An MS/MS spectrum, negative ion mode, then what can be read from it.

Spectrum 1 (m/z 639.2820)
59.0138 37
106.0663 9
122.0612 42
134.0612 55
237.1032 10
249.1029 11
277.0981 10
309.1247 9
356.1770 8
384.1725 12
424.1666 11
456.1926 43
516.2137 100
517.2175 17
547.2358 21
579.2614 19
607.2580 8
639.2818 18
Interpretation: Losses from the precursor: C2H4O2 to 579.2614. Small ions: 122.0612 C7H8NO-, 106.0663 C7H8N-, 59.0138 C2H3O2-. Collision energy 27.5.

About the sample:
Organism listed for the study: Perilla frutescens
Instrument: Q Exactive
Dataset: Reference metabolome of Perilla frutescens, several tissues, redundant spectra removed
